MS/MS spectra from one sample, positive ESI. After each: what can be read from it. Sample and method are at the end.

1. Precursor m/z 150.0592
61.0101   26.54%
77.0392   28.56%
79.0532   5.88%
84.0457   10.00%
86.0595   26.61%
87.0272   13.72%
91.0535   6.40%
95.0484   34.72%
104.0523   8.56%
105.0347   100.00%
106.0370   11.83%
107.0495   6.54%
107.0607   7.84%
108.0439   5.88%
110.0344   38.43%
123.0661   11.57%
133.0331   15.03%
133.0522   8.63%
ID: Fragments: 86.0595 C4H8NO+, 61.0101 C2H5S+. Ion formula C5H12NO2S+; adduct and structure open. Much of the strong signal is not assigned to this ion. It comes off at 21 s.

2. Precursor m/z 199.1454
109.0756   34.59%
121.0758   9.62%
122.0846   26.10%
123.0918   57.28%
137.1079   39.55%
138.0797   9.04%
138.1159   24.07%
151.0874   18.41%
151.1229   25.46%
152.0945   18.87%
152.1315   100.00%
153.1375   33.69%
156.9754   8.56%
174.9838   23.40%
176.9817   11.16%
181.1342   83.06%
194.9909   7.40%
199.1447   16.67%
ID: Assigned ions: 181.1342 C10H17N2O+, 137.1079 C8H13N2+, 123.0918 C7H11N2+, 109.0756 C6H9N2+. C10H19N2O2+; most likely C10H18N2O2 as [M+H]+. No structure assigned. Estimated probability 0.80. It comes off at 27 s.

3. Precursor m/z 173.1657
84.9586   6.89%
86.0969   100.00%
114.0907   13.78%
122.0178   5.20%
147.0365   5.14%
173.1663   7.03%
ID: C9H21N2O+; most likely C9H20N2O as [M+H]+. No structure assigned. This scan alone may not settle the call. Estimated probability 0.90. It comes off at 29 s.

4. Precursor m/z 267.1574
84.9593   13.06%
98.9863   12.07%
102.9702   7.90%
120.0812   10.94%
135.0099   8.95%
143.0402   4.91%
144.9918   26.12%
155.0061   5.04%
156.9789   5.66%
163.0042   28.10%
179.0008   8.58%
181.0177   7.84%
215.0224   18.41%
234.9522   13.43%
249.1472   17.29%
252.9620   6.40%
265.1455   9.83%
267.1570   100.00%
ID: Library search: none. Formula: undetermined. Mass differences fit H2O to 249.1472. Low-mass fragments fit 120.0812 C8H10N+. Possible markers: 120.0812 (phenylalanine immonium). It comes off at 65 s.

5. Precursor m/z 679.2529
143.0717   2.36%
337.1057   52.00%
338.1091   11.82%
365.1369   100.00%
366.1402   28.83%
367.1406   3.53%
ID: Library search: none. Tentative formulas, best first: C38H40NaO10+, score 0.34. It comes off at 142 s.

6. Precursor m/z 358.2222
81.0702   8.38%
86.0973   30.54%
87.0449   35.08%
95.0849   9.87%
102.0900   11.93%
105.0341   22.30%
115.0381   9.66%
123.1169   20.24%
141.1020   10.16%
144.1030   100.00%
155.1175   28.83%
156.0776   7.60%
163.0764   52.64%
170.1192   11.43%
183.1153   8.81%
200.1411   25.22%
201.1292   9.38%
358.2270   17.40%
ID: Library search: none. Formula: undetermined. Low-mass fragments fit 123.1169 C9H15+, 81.0702 C6H9+. It comes off at 176 s.

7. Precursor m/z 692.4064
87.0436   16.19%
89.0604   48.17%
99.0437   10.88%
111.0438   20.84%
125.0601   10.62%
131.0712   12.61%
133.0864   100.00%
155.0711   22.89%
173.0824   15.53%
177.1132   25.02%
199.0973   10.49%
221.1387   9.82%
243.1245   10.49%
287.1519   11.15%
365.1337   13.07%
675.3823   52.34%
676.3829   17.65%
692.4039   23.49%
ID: Fragments: 675.3823 C30H59O16+, 133.0864 C6H13O3+. C30H62NO16+; most likely C30H58O16 as [M+NH4]+. No structure assigned. Estimated probability 0.89. It comes off at 206 s.
Ranked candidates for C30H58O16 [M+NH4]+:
- OCCOCCOCCOCCOCCOCCOC1COC2C(OCCOCCOCCOCCOCCOCCO)COC12 (in silico): 0.08
- O=C(O)CCCCC(=O)OCCOCCOCCOCCOCCOCCOCCOCCOCCOCCOCCOCCO: 0.04
- O=C(CCCCC(=O)OCCOCCOCCOCCOCCOCCO)OCCOCCOCCOCCOCCOCCO (in silico): 0.03
- none of these: 0.85

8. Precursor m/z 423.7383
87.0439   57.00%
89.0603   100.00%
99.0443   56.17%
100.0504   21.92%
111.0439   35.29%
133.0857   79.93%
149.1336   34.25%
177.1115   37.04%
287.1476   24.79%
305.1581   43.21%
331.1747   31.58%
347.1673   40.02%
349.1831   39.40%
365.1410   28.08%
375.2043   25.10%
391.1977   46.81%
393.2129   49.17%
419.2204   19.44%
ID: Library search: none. Formula: undetermined. Low-mass fragments fit 111.0439 C6H7O2+, 99.0443 C5H7O2+, 89.0603 C4H9O2+, 87.0439 C4H7O2+. Possible markers: 89.0603 (polyethylene glycol unit). It comes off at 216 s.

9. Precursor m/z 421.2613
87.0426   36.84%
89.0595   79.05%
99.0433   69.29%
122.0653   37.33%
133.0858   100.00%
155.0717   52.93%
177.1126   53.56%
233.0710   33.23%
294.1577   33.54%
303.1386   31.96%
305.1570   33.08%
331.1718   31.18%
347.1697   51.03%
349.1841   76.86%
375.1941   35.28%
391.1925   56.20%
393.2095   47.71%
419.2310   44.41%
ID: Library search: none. Formula: undetermined. Low-mass fragments fit 133.0858 C6H13O3+, 89.0595 C4H9O2+. Possible markers: 133.0858 (polyethylene glycol unit), 89.0595 (polyethylene glycol unit). It comes off at 216 s.

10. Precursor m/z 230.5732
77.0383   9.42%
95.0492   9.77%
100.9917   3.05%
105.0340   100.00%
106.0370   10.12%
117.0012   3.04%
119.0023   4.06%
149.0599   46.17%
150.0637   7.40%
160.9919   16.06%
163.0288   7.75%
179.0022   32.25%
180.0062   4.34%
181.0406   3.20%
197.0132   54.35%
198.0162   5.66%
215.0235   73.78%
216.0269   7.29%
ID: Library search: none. Formula: undetermined. It comes off at 222 s.

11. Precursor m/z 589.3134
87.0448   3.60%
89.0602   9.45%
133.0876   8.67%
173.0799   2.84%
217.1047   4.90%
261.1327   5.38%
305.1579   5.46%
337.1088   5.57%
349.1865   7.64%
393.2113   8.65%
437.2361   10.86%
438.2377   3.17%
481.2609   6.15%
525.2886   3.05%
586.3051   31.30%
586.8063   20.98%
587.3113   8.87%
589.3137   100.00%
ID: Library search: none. Formula: undetermined. Low-mass fragments fit 89.0602 C4H9O2+, 87.0448 C4H7O2+. Possible markers: 89.0602 (polyethylene glycol unit). It comes off at 226 s.

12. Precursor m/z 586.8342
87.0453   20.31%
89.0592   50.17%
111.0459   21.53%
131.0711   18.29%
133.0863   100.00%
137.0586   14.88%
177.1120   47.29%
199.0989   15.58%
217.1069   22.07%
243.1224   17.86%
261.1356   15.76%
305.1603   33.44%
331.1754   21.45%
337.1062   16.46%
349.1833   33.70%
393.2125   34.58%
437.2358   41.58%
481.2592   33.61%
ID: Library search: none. Formula: undetermined. Low-mass fragments fit 133.0863 C6H13O3+, 89.0592 C4H9O2+. Possible markers: 133.0863 (polyethylene glycol unit), 89.0592 (polyethylene glycol unit). It comes off at 226 s.

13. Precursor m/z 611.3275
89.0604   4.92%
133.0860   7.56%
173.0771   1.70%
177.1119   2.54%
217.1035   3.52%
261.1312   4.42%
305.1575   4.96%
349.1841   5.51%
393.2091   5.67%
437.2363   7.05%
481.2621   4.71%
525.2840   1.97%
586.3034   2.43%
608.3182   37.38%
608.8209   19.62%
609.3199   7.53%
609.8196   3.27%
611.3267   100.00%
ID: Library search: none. Formula: undetermined. Low-mass fragments fit 133.0860 C6H13O3+, 89.0604 C4H9O2+. Possible markers: 133.0860 (polyethylene glycol unit). It comes off at 227 s.

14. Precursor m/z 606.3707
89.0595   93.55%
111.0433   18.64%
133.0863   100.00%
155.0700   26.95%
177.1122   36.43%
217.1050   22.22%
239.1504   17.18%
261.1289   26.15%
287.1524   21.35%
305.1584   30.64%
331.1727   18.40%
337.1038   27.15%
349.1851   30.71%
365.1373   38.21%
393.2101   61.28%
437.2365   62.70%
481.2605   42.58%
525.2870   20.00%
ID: Tentative composition C26H56NO14+. This spectrum alone may not be enough to confirm it. It comes off at 228 s.

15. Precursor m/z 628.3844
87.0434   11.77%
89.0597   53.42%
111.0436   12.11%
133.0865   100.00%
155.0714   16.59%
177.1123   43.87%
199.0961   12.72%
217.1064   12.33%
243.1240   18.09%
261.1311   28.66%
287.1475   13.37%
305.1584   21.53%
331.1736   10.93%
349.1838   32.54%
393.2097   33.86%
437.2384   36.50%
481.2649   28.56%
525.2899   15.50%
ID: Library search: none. Formula: undetermined. Low-mass fragments fit 133.0865 C6H13O3+, 89.0597 C4H9O2+. Possible markers: 133.0865 (polyethylene glycol unit), 89.0597 (polyethylene glycol unit). It comes off at 229 s.

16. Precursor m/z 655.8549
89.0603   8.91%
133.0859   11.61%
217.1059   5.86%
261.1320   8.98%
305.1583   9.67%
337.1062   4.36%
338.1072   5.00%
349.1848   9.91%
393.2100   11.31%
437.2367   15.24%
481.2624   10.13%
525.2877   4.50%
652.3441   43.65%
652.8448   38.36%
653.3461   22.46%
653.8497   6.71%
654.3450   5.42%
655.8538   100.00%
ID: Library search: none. Formula: undetermined. Low-mass fragments fit 133.0859 C6H13O3+, 89.0603 C4H9O2+. Possible markers: 133.0859 (polyethylene glycol unit), 89.0603 (polyethylene glycol unit). It comes off at 231 s.

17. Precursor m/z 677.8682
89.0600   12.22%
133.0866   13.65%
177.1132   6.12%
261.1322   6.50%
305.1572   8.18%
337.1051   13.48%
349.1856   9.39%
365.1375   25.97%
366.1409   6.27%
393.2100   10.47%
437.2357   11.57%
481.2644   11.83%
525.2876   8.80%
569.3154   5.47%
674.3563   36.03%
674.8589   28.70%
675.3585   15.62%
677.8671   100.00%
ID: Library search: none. Formula: undetermined. Low-mass fragments fit 133.0866 C6H13O3+, 89.0600 C4H9O2+. Possible markers: 133.0866 (polyethylene glycol unit), 89.0600 (polyethylene glycol unit). It comes off at 234 s.

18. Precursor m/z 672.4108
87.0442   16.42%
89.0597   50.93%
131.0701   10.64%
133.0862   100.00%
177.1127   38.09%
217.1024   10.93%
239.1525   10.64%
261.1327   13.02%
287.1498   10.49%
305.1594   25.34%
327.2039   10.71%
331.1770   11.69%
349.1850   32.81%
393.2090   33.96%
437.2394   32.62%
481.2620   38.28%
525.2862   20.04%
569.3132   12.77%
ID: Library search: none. Formula: undetermined. Low-mass fragments fit 133.0862 C6H13O3+, 89.0597 C4H9O2+, 87.0442 C4H7O2+. Possible markers: 133.0862 (polyethylene glycol unit), 89.0597 (polyethylene glycol unit). It comes off at 234 s.

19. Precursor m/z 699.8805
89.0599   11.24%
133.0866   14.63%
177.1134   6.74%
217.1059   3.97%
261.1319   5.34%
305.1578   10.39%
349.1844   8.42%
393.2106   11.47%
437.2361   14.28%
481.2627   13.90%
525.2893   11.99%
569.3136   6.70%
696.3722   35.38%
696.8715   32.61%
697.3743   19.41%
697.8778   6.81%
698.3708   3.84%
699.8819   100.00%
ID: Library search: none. Formula: undetermined. Low-mass fragments fit 133.0866 C6H13O3+, 89.0599 C4H9O2+. Possible markers: 133.0866 (polyethylene glycol unit), 89.0599 (polyethylene glycol unit). It comes off at 236 s.

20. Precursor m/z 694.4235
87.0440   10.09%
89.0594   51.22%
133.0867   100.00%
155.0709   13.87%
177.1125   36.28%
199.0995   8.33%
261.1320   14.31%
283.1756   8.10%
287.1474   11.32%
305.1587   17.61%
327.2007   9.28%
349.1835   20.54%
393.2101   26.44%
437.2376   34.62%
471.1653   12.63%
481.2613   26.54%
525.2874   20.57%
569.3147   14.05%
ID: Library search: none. Formula: undetermined. Low-mass fragments fit 155.0709 C8H11O3+, 133.0867 C6H13O3+, 89.0594 C4H9O2+, 87.0440 C4H7O2+. Possible markers: 133.0867 (polyethylene glycol unit), 89.0594 (polyethylene glycol unit). It comes off at 236 s.

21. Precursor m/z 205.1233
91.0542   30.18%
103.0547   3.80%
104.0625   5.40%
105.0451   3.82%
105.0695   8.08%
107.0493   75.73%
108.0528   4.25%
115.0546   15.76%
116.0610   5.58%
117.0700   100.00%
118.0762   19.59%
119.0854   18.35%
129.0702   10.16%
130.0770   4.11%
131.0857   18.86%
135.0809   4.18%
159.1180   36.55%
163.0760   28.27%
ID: Tentatively 2-Hydroxyibuprofen, CC(C(=O)O)c1ccc(CC(C)(C)O)cc1 (C13H18O3, [M+H-H2O]+). Estimated probability 0.66. It comes off at 237 s.
Ranked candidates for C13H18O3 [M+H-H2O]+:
- 2-Hydroxyibuprofen, CC(C(=O)O)c1ccc(CC(C)(C)O)cc1: 0.66
- none of these: 0.34

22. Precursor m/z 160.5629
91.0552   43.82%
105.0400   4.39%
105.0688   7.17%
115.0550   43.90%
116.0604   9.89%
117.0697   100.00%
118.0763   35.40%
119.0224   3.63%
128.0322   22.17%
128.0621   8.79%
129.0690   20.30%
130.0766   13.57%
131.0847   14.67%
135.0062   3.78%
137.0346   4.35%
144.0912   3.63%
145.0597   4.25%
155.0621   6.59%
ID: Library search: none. Formula: undetermined. It comes off at 240 s.

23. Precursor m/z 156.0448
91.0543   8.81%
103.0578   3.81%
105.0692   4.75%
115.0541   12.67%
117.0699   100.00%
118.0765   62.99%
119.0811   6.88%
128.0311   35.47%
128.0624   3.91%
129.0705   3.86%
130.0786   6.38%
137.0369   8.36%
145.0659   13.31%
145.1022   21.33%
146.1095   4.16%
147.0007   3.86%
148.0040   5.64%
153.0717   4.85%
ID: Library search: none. Formula: undetermined. Low-mass fragments fit 91.0543 C7H7+. It comes off at 244 s.

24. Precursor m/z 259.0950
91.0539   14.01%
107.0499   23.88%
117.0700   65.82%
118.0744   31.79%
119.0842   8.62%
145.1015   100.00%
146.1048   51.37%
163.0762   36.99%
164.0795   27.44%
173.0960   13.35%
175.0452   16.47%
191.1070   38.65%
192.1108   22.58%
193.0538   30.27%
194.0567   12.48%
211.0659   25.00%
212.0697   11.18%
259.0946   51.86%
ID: Tentatively Ibuprofen carboxy acid, CC(Cc1ccc(C(C)C(=O)O)cc1)C(=O)O (C13H16O4, [M+Na]+). Estimated probability 0.53. It comes off at 245 s.
Ranked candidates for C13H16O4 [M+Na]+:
- Ibuprofen carboxy acid, CC(Cc1ccc(C(C)C(=O)O)cc1)C(=O)O: 0.53
- none of these: 0.47

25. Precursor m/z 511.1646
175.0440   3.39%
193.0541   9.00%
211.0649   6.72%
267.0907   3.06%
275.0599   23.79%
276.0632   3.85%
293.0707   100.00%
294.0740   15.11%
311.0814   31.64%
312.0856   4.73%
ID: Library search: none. Tentative formulas, best first: C23H28N4NaO6S+, score 0.19. It comes off at 245 s.

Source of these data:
Organism or sample type: Homo sapiens
Instrument: impact
Preparation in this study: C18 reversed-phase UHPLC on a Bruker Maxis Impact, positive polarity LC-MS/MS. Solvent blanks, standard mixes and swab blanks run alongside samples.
Sample metadata: material: Stool; method: C18 RP-UHPLC, positive mode, Bruker Maxis Impact
Data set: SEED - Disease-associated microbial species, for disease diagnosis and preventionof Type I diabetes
